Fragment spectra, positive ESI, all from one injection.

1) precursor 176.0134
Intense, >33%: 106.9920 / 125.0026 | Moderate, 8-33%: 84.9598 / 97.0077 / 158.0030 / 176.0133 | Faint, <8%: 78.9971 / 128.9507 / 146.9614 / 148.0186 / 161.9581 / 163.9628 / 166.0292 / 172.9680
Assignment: Probably not a sample metabolite as such: calcium adduct ion, CaC6H6N3O+. Estimated probability 0.83. Retention time: 0.2 min.

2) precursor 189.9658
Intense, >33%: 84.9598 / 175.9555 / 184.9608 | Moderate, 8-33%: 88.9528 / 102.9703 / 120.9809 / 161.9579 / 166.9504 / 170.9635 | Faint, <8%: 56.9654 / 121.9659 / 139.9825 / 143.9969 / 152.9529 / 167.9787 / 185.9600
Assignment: Reads as inorganic or metal-containing ion. Estimated probability 0.80. Retention time: 0.2 min.

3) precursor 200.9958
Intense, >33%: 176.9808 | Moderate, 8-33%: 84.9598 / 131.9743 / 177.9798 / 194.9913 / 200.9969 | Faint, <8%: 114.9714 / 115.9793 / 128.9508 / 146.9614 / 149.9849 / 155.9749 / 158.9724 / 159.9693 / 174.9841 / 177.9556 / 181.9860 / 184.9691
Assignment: Reads as inorganic or metal-containing ion. Estimated probability 0.80. Retention time: 0.2 min.

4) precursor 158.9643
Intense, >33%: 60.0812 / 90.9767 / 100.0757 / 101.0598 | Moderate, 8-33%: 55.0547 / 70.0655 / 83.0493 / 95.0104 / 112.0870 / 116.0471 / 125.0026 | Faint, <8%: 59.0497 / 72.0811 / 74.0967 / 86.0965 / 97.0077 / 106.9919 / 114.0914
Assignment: Reads as inorganic or metal-containing ion. A better scan would help confirm this. Estimated probability 0.78. Retention time: 0.3 min.

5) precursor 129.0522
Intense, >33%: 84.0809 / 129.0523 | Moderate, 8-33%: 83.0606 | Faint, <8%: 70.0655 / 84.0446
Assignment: Small ions: 83.0606 C4H7N2+. Retention time: 0.3 min.

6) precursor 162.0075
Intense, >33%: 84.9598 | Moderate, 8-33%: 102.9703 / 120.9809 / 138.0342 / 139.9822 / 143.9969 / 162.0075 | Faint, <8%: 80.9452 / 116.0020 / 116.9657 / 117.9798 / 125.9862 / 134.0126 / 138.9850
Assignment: Reads as metal adduct ion. Estimated probability 0.64. Retention time: 0.2 min.

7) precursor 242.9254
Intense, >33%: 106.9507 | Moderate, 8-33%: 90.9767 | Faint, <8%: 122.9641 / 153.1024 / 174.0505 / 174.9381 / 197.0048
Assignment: Reads as inorganic or metal-containing ion. Estimated probability 0.80. Retention time: 0.3 min.

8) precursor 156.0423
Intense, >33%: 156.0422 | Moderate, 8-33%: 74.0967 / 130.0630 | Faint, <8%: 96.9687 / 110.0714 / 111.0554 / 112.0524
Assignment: Mass differences fit CO2 to 112.0524. Retention time: 0.2 min.

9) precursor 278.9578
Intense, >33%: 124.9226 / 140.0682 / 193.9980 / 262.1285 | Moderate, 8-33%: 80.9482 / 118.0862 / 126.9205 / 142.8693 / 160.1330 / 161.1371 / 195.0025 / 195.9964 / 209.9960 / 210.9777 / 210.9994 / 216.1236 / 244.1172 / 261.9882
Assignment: No annotation. Retention time: 0.3 min.

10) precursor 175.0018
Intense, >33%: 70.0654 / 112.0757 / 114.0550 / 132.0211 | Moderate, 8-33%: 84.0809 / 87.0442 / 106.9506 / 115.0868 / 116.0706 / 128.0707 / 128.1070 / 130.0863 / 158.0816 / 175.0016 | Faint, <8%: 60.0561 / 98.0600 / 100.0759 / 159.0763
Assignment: No annotation. Retention time: 0.3 min.

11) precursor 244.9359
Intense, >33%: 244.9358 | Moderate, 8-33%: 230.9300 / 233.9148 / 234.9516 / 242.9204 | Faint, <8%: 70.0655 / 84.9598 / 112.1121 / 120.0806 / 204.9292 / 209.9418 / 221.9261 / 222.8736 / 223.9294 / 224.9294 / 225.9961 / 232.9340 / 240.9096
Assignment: Reads as inorganic or metal-containing ion. Estimated probability 0.80. Retention time: 0.2 min.

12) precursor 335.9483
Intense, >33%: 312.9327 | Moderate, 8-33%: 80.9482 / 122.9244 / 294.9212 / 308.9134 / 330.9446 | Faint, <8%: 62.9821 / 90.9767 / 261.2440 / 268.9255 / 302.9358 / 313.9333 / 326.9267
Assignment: Reads as inorganic or metal-containing ion. Estimated probability 0.80. Retention time: 0.2 min.

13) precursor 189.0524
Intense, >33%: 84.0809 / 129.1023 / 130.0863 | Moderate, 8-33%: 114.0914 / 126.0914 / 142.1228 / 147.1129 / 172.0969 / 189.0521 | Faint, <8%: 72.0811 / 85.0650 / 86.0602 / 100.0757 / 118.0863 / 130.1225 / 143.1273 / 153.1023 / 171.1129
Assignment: Small ions: 84.0809 C5H10N+, 72.0811 C4H10N+. Possible markers: 84.0809 (lysine or pipecolate immonium). Retention time: 0.3 min.

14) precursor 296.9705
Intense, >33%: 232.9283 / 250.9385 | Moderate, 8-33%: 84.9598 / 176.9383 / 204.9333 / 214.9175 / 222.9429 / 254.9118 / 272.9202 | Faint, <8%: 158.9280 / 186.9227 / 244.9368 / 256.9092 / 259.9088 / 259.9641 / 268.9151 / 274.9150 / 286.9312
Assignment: Reads as inorganic or metal-containing ion. Estimated probability 0.80. Retention time: 0.2 min.

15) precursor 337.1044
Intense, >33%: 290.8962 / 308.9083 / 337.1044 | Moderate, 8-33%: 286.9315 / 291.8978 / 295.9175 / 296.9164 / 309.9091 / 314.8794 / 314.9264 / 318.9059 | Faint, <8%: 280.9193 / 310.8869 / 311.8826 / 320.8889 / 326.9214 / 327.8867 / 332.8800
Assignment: The ion is C18H18NaO5+. This ion alone may not settle the call. Much of the strong signal is not assigned to this ion. Retention time: 0.2 min.

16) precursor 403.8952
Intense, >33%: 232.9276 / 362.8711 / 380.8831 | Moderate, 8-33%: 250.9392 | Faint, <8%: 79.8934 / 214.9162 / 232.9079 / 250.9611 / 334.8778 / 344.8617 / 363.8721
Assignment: Reads as inorganic or metal-containing ion. Estimated probability 0.80. Retention time: 0.2 min.

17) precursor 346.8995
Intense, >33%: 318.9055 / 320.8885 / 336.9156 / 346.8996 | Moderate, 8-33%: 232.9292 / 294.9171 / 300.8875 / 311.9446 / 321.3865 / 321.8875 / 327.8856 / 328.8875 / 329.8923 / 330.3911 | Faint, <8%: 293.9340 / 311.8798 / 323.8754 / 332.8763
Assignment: Reads as inorganic or metal-containing ion. Estimated probability 0.80. Retention time: 0.2 min.

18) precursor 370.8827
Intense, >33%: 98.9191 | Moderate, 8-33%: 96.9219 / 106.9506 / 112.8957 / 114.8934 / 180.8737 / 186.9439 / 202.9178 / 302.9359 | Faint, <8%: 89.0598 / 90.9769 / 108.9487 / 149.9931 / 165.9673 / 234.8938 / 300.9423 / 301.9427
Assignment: Reads as inorganic or metal-containing ion. Estimated probability 0.65. Retention time: 0.2 min.

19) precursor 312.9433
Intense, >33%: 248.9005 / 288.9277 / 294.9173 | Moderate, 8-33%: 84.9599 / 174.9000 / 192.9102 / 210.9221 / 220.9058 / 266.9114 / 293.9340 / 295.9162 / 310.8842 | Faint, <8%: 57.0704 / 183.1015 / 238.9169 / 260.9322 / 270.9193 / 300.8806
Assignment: Reads as inorganic or metal-containing ion. Estimated probability 0.80. Retention time: 0.2 min.

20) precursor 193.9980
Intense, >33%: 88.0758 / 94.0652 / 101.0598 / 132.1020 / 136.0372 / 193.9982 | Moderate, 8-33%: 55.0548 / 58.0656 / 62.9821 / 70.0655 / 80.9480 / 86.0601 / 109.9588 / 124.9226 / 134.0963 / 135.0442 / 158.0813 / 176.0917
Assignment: Unknown. Retention time: 0.3 min.

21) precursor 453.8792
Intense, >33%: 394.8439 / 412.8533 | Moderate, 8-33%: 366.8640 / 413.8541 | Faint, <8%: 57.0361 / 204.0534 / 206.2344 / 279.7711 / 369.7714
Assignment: Reads as inorganic or metal-containing ion. Estimated probability 0.80. Retention time: 0.2 min.

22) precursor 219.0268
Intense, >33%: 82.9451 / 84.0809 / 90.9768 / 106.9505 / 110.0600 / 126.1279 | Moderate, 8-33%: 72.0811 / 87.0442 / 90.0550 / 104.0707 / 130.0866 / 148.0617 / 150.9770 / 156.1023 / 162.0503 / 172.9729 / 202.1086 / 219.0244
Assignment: Small ions: 90.0550 C3H8NO2+. Retention time: 0.3 min.

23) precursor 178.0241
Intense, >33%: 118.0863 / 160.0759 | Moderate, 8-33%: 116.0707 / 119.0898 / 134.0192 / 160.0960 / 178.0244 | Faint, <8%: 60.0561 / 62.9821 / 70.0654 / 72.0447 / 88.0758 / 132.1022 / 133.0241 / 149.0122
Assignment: Unassigned. Retention time: 0.3 min.

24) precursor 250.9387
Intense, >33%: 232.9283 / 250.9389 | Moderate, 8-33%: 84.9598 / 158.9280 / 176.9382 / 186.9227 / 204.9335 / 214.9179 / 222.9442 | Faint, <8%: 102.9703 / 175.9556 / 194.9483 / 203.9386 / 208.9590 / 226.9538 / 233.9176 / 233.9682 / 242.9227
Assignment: Reads as inorganic or metal-containing ion. Estimated probability 0.80. Retention time: 0.2 min.

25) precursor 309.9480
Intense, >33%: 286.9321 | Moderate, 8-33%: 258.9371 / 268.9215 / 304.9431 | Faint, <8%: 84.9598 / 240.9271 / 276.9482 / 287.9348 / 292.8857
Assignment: Reads as inorganic or metal-containing ion. Estimated probability 0.80. Retention time: 0.2 min.

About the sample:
Species: Homo sapiens
Mass spectrometer: Q Exactive
Study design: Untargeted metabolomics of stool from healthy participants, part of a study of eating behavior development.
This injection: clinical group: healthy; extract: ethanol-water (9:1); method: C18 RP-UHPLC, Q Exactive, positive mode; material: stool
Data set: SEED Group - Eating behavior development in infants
